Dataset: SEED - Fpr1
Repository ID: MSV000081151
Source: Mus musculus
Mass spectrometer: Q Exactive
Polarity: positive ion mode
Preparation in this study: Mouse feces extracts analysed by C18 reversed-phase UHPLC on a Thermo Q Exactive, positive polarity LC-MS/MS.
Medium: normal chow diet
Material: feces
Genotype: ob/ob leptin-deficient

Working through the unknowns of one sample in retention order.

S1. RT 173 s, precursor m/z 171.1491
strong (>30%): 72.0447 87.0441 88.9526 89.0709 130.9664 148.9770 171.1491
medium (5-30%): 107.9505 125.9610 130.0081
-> Ion C9H19N2O+, likely [M+H]+ of C9H18N2O; structure open. Some main peaks are unassigned, so the spectrum may be mixed.

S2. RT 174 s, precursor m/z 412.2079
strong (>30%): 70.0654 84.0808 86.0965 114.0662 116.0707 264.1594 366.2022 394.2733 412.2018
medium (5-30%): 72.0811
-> Losses from the precursor: CH2O2 to 366.2022. Ranked ion formulas (unconfirmed): C19H30N3O7+ (score 0.81, explains 87%). Top candidate: [M+H]+ of C19H29N3O7. Assuming C19H30N3O7+: fragments: 366.2022 C18H28N3O5+, 264.1594 C15H22NO3+, 114.0662 C4H8N3O+, 86.0965 C5H12N+, 84.0808 C5H10N+, 72.0811 C4H10N+, 70.0654 C4H8N+. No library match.

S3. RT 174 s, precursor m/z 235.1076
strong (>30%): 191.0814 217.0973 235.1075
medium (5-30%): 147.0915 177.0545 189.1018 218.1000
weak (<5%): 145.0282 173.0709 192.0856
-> [M+H]+ of C12H14N2O3; best candidate, uncertain: 4-(2-hydroxyethyl)-6,7-dimethyl-1H-quinoxaline-2,3-dione, Cc1cc2[nH]c(=O)c(=O)n(CCO)c2cc1C. (p = 0.59).
Peaks:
- 235.1075 precursor
- 217.0973 C12H13N2O2+ loss of H2O
- 191.0814 C10H11N2O2+ loss of C2H4O
- 189.1018 C11H13N2O+ loss of CH2O2
- 177.0545 C10H9O3+ loss of C2H6N2
- 147.0915 C9H11N2+ loss of C3H4O3
- 145.0282 C9H5O2+ loss of C3H10N2O
Possible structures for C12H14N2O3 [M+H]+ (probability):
- 4-(2-hydroxyethyl)-6,7-dimethyl-1H-quinoxaline-2,3-dione, Cc1cc2[nH]c(=O)c(=O)n(CCO)c2cc1C (0.59)
- 6-methyl-4-morpholin-4-yl-1H-furo[3,4-c]pyridin-3-one, Cc1cc2c(c(N3CCOCC3)n1)C(=O)OC2 (0.06)
- other (0.35)

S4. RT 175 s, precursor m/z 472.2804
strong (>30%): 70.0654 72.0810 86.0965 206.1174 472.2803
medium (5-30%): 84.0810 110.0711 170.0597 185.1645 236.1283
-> Ion C26H38N3O5+, likely [M+H]+ of C26H37N3O5; structure open. Class: Phenols. This scan alone may not settle the call. (p = 0.87).
Peaks:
- 472.2803 precursor
- 236.1283 C13H18NO3+
- 206.1174 C12H16NO2+
- 185.1645 C10H21N2O+
- 170.0597 C11H8NO+
- 110.0711 C5H8N3+
- 86.0965 C5H12N+
- 84.0810 C5H10N+
- 72.0810 C4H10N+
- 70.0654 C4H8N+
Possible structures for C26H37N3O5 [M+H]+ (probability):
- COc1cc(CCC(=O)NCCCN(CCCCN)C(=O)CCc2ccc(O)cc2)ccc1O (in silico) (0.10)
- COc1cc(CCC(=O)N(CCCCN)CCCNC(=O)CCc2ccc(O)cc2)ccc1O (in silico) (0.04)
- other (0.86)

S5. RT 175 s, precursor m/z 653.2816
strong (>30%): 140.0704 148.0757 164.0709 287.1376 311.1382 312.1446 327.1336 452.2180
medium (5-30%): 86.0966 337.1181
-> Tentative composition C33H41N4O10+. (p = 0.54).
Peaks:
- 452.2180 C25H30N3O5+
- 337.1181 C19H17N2O4+
- 327.1336 C18H19N2O4+
- 312.1446 C15H22NO6+
- 311.1382 C18H19N2O3+
- 287.1376 C13H21NO6+•
- 164.0709 C9H10NO2+
- 148.0757 C9H10NO+
- 140.0704 C7H10NO2+
- 86.0966 C5H12N+

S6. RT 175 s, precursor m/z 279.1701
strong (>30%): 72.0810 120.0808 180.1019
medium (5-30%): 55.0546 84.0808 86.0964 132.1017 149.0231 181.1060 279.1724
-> [M+H]+ of C15H22N2O3; a weak lead is COC(=O)C(Cc1ccccc1)NC(=O)C(N)C(C)C or something close to it. Class: Carboxylic acids and derivatives. (p = 0.59).
Peaks:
- 279.1724 precursor
- 180.1019 C10H14NO2+ loss of C5H9NO
- 149.0231 C8H5O3+ loss of C7H18N2
- 132.1017 C6H14NO2+ loss of C9H9NO
- 120.0808 C8H10N+ loss of C7H13NO3
- 86.0964 C5H12N+ loss of C10H11NO3
- 84.0808 C5H10N+ loss of C10H13NO3
- 72.0810 C4H10N+
- 55.0546 C4H7+
Possible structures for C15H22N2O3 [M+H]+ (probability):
- COC(=O)C(Cc1ccccc1)NC(=O)C(N)C(C)C (0.59)
- methyl 2-(2-aminopentanoylamino)-3-phenylpropanoate, CCCC(N)C(=O)NC(Cc1ccccc1)C(=O)OC (0.08)
- other (0.33)

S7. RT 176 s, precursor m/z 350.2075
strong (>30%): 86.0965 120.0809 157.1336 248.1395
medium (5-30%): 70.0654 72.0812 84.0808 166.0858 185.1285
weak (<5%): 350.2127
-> Ion C18H28N3O4+, likely [M+H]+ of C18H27N3O4; structure open. Class: Polypeptides. (p = 0.97).
Peaks:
- 248.1395 C13H18N3O2+ loss of C5H10O2
- 185.1285 C9H17N2O2+ loss of C9H11NO2
- 166.0858 C9H12NO2+ loss of C9H16N2O2
- 157.1336 C8H17N2O+ loss of C10H11NO3
- 120.0809 C8H10N+
- 86.0965 C5H12N+
- 84.0808 C5H10N+
- 72.0812 C4H10N+
- 70.0654 C4H8N+
Possible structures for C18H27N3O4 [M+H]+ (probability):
- Leu-Ala-Phe, CC(C)CC(N)C(=O)NC(C)C(=O)NC(Cc1ccccc1)C(=O)O (0.11)
- Ile-Ala-Phe, CCC(C)C(N)C(=O)NC(C)C(=O)NC(Cc1ccccc1)C(=O)O (0.08)
- Ala-Ile-Phe, CCC(C)C(NC(=O)C(C)N)C(=O)NC(Cc1ccccc1)C(=O)O (0.03)
- other (0.78)

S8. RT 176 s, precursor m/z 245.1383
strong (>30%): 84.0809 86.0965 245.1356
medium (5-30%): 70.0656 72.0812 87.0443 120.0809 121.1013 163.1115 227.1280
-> Losses from the precursor: H2O to 227.1280. By mass alone: 121.1013 C9H13+, 120.0809 C8H10N+, 87.0443 C4H7O2+, 86.0965 C5H12N+, 84.0809 C5H10N+, 72.0812 C4H10N+, 70.0656 C4H8N+. No confident formula. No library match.

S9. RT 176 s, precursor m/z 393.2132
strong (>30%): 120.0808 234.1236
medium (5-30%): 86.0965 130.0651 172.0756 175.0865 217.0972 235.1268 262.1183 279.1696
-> [M+H]+ of C19H28N4O5; a weak lead is Asn-Phe-Leu, CC(C)CC(NC(=O)C(Cc1ccccc1)NC(=O)C(N)CC(N)=O)C(=O)O or something close to it. Class: Polypeptides. (p = 0.53).
Peaks:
- 279.1696 C15H23N2O3+ loss of C4H6N2O2
- 262.1183 C13H16N3O3+ loss of C6H13NO2
- 234.1236 C12H16N3O2+ loss of C7H13NO3
- 217.0972 C12H13N2O2+ loss of C7H16N2O3
- 175.0865 C10H11N2O+
- 172.0756 C11H10NO+
- 130.0651 C9H8N+
- 120.0808 C8H10N+
- 86.0965 C5H12N+
Possible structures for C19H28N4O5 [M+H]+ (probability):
- Asn-Phe-Leu, CC(C)CC(NC(=O)C(Cc1ccccc1)NC(=O)C(N)CC(N)=O)C(=O)O (0.32)
- Asn-Phe-Ile, CCC(C)C(NC(=O)C(Cc1ccccc1)NC(=O)C(N)CC(N)=O)C(=O)O (0.09)
- other (0.59)

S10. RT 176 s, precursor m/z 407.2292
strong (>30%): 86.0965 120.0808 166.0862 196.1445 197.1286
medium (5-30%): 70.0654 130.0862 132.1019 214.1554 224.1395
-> [M+H]+ of C20H30N4O5; a weak lead is Gln-Leu-Phe, CC(C)CC(NC(=O)C(N)CCC(N)=O)C(=O)NC(Cc1ccccc1)C(=O)O or something close to it. Class: Polypeptides. (p = 0.52).
Peaks:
- 224.1395 C11H18N3O2+ loss of C9H13NO3
- 214.1554 C10H20N3O2+ loss of C10H11NO3
- 197.1286 C10H17N2O2+
- 196.1445 C10H18N3O+
- 166.0862 C9H12NO2+
- 132.1019 C6H14NO2+
- 130.0862 C6H12NO2+
- 120.0808 C8H10N+
- 86.0965 C5H12N+
- 70.0654 C4H8N+

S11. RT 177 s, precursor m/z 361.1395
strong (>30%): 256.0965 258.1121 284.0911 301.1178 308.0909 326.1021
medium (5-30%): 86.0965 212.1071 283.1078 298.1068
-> Tentative composition C18H21N2O6+. This scan alone may not settle the call. (p = 0.82).
Peaks:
- 326.1021 C18H16NO5+ loss of H2O + NH3
- 308.0909 C18H14NO4+ loss of 2 H2O + NH3
- 301.1178 C16H17N2O4+ loss of C2H4O2
- 298.1068 C17H16NO4+ loss of CH5NO2
- 284.0911 C16H14NO4+ loss of C2H7NO2
- 283.1078 C16H15N2O3+ loss of C2H6O3
- 258.1121 C15H16NO3+ loss of C3H5NO3
- 256.0965 C15H14NO3+ loss of C3H7NO3
- 212.1071 C14H14NO+ loss of C4H7NO5
- 86.0965 C5H12N+

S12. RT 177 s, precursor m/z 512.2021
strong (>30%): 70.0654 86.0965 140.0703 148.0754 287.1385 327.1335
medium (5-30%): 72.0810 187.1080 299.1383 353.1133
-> Tentative composition C26H30N3O8+. This scan alone may not settle the call. (p = 0.74).
Peaks:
- 353.1133 C19H17N2O5+ loss of C7H13NO3
- 327.1335 C18H19N2O4+ loss of C8H11NO4
- 299.1383 C17H19N2O3+
- 287.1385 C16H19N2O3+
- 187.1080 C8H15N2O3+
- 148.0754 C9H10NO+
- 140.0703 C7H10NO2+
- 86.0965 C5H12N+
- 72.0810 C4H10N+
- 70.0654 C4H8N+

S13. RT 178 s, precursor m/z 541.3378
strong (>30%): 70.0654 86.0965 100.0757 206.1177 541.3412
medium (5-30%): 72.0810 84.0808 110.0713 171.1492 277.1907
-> Ion C30H45N4O5+, likely [M+H]+ of C30H44N4O5; structure open. Class: Phenols. This scan alone may not settle the call. (p = 0.78).
Peaks:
- 541.3412 precursor
- 277.1907 C16H25N2O2+
- 206.1177 C12H16NO2+
- 171.1492 C9H19N2O+
- 110.0713 C5H8N3+
- 100.0757 C5H10NO+
- 86.0965 C5H12N+
- 84.0808 C5H10N+
- 72.0810 C4H10N+
- 70.0654 C4H8N+
Possible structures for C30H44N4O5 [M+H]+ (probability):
- CC(=O)NCCCNCCCCN(CCCNC(=O)CCc1ccc(O)cc1)C(=O)CCc1ccc(O)cc1 (in silico) (0.14)
- other (0.86)

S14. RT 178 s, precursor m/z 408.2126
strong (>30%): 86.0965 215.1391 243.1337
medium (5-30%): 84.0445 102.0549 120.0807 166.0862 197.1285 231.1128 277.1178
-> [M+H]+ of C20H29N3O6; a weak lead is Ile-Glu-Phe, CCC(C)C(N)C(=O)NC(CCC(=O)O)C(=O)NC(Cc1ccccc1)C(=O)O or something close to it. (p = 0.53).
Peaks:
- 277.1178 C14H17N2O4+ loss of C6H13NO2
- 243.1337 C11H19N2O4+ loss of C9H11NO2
- 231.1128 C13H15N2O2+ loss of C7H15NO4
- 215.1391 C10H19N2O3+ loss of C10H11NO3
- 197.1285 C10H17N2O2+
- 166.0862 C9H12NO2+
- 120.0807 C8H10N+
- 102.0549 C4H8NO2+
- 86.0965 C5H12N+
- 84.0445 C4H6NO+
Possible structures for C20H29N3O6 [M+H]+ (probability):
- Ile-Glu-Phe, CCC(C)C(N)C(=O)NC(CCC(=O)O)C(=O)NC(Cc1ccccc1)C(=O)O (0.34)
- Leu-Glu-Phe, CC(C)CC(N)C(=O)NC(CCC(=O)O)C(=O)NC(Cc1ccccc1)C(=O)O (0.09)
- Glu-Ile-Phe, CCC(C)C(NC(=O)C(N)CCC(=O)O)C(=O)NC(Cc1ccccc1)C(=O)O (0.04)
- other (0.53)

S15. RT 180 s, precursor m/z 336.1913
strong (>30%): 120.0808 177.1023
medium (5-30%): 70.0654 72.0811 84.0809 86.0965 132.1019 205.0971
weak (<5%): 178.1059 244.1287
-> [M+H]+ of C17H25N3O4; a weak lead is Gly-Leu-Phe, CC(C)CC(NC(=O)CN)C(=O)NC(Cc1ccccc1)C(=O)O or something close to it. (p = 0.51).
Peaks:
- 205.0971 C11H13N2O2+ loss of C6H13NO2
- 177.1023 C10H13N2O+ loss of C7H13NO3
- 132.1019 C6H14NO2+
- 120.0808 C8H10N+
- 86.0965 C5H12N+
- 84.0809 C5H10N+
- 72.0811 C4H10N+
- 70.0654 C4H8N+
Possible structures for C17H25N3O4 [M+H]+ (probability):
- Gly-Leu-Phe, CC(C)CC(NC(=O)CN)C(=O)NC(Cc1ccccc1)C(=O)O (0.29)
- Gly-Phe-Leu, CC(C)CC(NC(=O)C(Cc1ccccc1)NC(=O)CN)C(=O)O (0.05)
- Gly-Phe-Ile, CCC(C)C(NC(=O)C(Cc1ccccc1)NC(=O)CN)C(=O)O (0.05)
- Gly-Ile-Phe, CCC(C)C(NC(=O)CN)C(=O)NC(Cc1ccccc1)C(=O)O (0.05)
- other (0.56)

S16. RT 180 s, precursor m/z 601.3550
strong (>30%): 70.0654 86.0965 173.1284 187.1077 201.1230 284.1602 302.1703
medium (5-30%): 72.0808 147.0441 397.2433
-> Tentative composition C27H49N6O9+. (p = 0.62).
Peaks:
- 302.1703 C13H24N3O5+
- 284.1602 C13H22N3O4+
- 201.1230 C9H17N2O3+
- 187.1077 C8H15N2O3+
- 173.1284 C8H17N2O2+
- 147.0441 C9H7O2+
- 86.0965 C5H12N+
- 72.0808 C4H10N+
- 70.0654 C4H8N+

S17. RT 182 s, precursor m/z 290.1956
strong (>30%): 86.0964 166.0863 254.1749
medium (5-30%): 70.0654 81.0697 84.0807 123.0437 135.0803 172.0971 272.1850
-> Tentative composition C14H28NO5+. (p = 0.53).
Peaks:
- 272.1850 C14H26NO4+ loss of H2O
- 254.1749 C14H24NO3+ loss of 2 H2O
- 172.0971 C8H14NO3+ loss of C6H14O2
- 135.0803 C9H11O+ loss of C5H17NO4
- 123.0437 C7H7O2+ loss of C7H21NO3
- 86.0964 C5H12N+
- 84.0807 C5H10N+
- 81.0697 C6H9+
- 70.0654 C4H8N+

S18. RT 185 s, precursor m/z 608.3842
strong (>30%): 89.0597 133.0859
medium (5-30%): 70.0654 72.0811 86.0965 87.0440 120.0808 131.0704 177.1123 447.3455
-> [M+NH4]+ of C26H54O14, probably HO-PEG13-OH, OCCOCCOCCOCCOCCOCCOCCOCCOCCOCCOCCOCCOCCO. Class: Organooxygen compounds. (p = 0.85).
Peaks:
- 177.1123 C8H17O4+
- 133.0859 C6H13O3+
- 131.0704 C6H11O3+
- 89.0597 C4H9O2+
- 87.0440 C4H7O2+
Possible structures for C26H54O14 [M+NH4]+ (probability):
- HO-PEG13-OH, OCCOCCOCCOCCOCCOCCOCCOCCOCCOCCOCCOCCOCCO (0.85)
- other (0.15)

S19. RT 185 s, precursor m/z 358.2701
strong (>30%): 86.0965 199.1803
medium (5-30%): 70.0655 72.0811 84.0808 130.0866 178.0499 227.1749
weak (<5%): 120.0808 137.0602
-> Ion C18H36N3O4+, likely [M+H]+ of C18H35N3O4; structure open. (p = 0.96).
Peaks:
- 227.1749 C12H23N2O2+ loss of C6H13NO2
- 199.1803 C11H23N2O+ loss of C7H13NO3
- 178.0499 C9H8NO3+ loss of C9H28N2O
- 137.0602 C8H9O2+
- 130.0866 C6H12NO2+
- 120.0808 C8H10N+
- 86.0965 C5H12N+
- 84.0808 C5H10N+
- 72.0811 C4H10N+
- 70.0655 C4H8N+
Possible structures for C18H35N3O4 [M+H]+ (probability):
- Leu-leu-leu, CC(C)CC(N)C(=O)NC(CC(C)C)C(=O)NC(CC(C)C)C(=O)O (0.15)
- Ile-Ile-Ile, CCC(C)C(N)C(=O)NC(C(=O)NC(C(=O)O)C(C)CC)C(C)CC (0.04)
- other (0.81)

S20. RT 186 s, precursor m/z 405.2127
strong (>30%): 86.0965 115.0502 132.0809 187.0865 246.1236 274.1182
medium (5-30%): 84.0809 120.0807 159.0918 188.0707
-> [M+H]+ of C20H28N4O5; a weak lead is CCC(C)C(NC(=O)C(Cc1c[nH]c2ccccc12)NC(=O)C(N)CO)C(=O)O or something close to it. Class: Carboxylic acids and derivatives. (p = 0.52).
Peaks:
- 274.1182 C14H16N3O3+ loss of C6H13NO2
- 246.1236 C13H16N3O2+ loss of C7H13NO3
- 188.0707 C11H10NO2+
- 187.0865 C11H11N2O+
- 159.0918 C10H11N2+
- 132.0809 C9H10N+
- 120.0807 C8H10N+
- 115.0502 C4H7N2O2+
- 86.0965 C5H12N+
- 84.0809 C5H10N+
Possible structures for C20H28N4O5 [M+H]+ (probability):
- CCC(C)C(NC(=O)C(Cc1c[nH]c2ccccc12)NC(=O)C(N)CO)C(=O)O (0.14)
- CC(C)CC(NC(=O)C(Cc1c[nH]c2ccccc12)NC(=O)C(N)CO)C(=O)O (0.10)
- other (0.76)

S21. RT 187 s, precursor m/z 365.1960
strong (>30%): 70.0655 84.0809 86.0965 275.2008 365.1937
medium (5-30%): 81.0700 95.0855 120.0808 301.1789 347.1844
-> By mass alone: 120.0808 C8H10N+, 95.0855 C7H11+, 86.0965 C5H12N+, 84.0809 C5H10N+, 81.0700 C6H9+, 70.0655 C4H8N+. No confident formula. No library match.

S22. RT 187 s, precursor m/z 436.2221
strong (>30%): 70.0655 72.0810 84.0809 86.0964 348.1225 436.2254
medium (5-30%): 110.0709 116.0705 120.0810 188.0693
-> Ion C25H30N3O4+, likely [M+H]+ of C25H29N3O4; structure open. This scan alone may not settle the call. (p = 0.91).
Peaks:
- 436.2254 precursor
- 348.1225 C21H18NO4+ loss of C4H12N2
- 120.0810 C8H10N+
- 116.0705 C5H10NO2+
- 110.0709 C5H8N3+
- 86.0964 C5H12N+
- 84.0809 C5H10N+
- 72.0810 C4H10N+
- 70.0655 C4H8N+
Possible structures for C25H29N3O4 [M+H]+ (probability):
- Cadabicine, O=C1C=Cc2ccc(O)c(c2)Oc2ccc(cc2)C=CC(=O)NCCCNCCCCN1 (0.20)
- O=C1C=Cc2ccc(cc2)Oc2cc(ccc2O)C=CC(=O)NCCCNCCCCN1 (in silico) (0.06)
- other (0.74)

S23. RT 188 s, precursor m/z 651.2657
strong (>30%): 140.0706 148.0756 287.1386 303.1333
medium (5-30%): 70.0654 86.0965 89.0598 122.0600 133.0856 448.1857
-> Tentative composition C33H39N4O10+. (p = 0.54).
Peaks:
- 448.1857 C25H26N3O5+
- 303.1333 C16H19N2O4+
- 287.1386 C16H19N2O3+
- 148.0756 C9H10NO+
- 140.0706 C7H10NO2+
- 133.0856 C6H13O3+
- 122.0600 C7H8NO+
- 89.0598 C4H9O2+
- 86.0965 C5H12N+
- 70.0654 C4H8N+

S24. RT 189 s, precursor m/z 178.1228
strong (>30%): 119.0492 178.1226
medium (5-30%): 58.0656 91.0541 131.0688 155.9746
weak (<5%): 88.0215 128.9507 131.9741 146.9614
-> Composition C11H16NO+; not identified further. This scan alone may not settle the call. (p = 0.98).
Peaks:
- 178.1226 precursor
- 119.0492 C8H7O+ loss of C3H9N
- 91.0541 C7H7+ loss of C4H9NO
- 58.0656 C3H8N+ loss of C8H8O
Possible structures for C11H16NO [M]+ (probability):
- (2-formylphenyl)methyl-trimethylazanium, C[N+](C)(C)Cc1ccccc1C=O (0.25)
- trimethyl(phenacyl)azanium, C[N+](C)(C)CC(=O)c1ccccc1 (0.15)
- (3-formylphenyl)methyl-trimethylazanium, C[N+](C)(C)Cc1cccc(C=O)c1 (0.09)
- (4-formylphenyl)methyl-trimethylazanium, C[N+](C)(C)Cc1ccc(C=O)cc1 (0.06)
- other (0.45)

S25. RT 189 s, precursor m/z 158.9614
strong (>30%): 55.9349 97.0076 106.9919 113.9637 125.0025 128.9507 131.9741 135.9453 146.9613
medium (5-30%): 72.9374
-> Reads as inorganic or metal-containing ion. (p = 0.80)

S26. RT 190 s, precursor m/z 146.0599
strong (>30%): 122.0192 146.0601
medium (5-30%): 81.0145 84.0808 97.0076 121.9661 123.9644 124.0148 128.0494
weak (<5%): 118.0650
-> Tentative composition C9H8NO+.

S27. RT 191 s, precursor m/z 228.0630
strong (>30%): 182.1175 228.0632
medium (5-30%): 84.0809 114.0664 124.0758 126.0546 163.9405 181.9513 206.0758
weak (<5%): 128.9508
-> Reads as inorganic or metal-containing ion. This scan alone may not settle the call. (p = 0.78)

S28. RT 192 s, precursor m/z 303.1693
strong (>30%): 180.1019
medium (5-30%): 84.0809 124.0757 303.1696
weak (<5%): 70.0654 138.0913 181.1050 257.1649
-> Tentative composition C17H23N2O3+. (p = 0.53).
Peaks:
- 303.1696 precursor
- 180.1019 C10H14NO2+ loss of C7H9NO
- 124.0757 C7H10NO+ loss of C10H13NO2
- 84.0809 C5H10N+

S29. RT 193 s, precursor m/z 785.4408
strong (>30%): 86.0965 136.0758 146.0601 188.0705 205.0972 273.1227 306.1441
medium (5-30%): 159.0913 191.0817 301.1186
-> By mass alone: 159.0913 C10H11N2+, 136.0758 C8H10NO+, 86.0965 C5H12N+. No confident formula. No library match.

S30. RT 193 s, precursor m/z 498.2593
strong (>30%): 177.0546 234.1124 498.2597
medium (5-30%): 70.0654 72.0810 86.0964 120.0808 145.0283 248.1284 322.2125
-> [M+H]+ of C27H35N3O6; a weak lead is COc1cc(C=CC(=O)NCCCCN(CCCN)C(=O)C=Cc2ccc(O)c(OC)c2)ccc1O or something close to it. (p = 0.51).
Peaks:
- 498.2597 precursor
- 322.2125 C17H28N3O3+ loss of C10H8O3
- 248.1284 C14H18NO3+
- 234.1124 C13H16NO3+
- 177.0546 C10H9O3+
- 145.0283 C9H5O2+
- 120.0808 C8H10N+
- 86.0964 C5H12N+
- 72.0810 C4H10N+
- 70.0654 C4H8N+
Possible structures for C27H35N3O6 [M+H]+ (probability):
- Di-feruloyl-spermidine, COc1cc(C=CC(=O)NCCCCNCCCNC(=O)C=Cc2ccc(O)c(OC)c2)ccc1O (0.12)
- COc1cc(C=CC(=O)NCCCN(CCCCN)C(=O)C=Cc2ccc(O)c(OC)c2)ccc1O (0.05)
- COc1cc(C=CC(=O)NCCCCN(CCCN)C(=O)C=Cc2ccc(O)c(OC)c2)ccc1O (0.04)
- other (0.79)
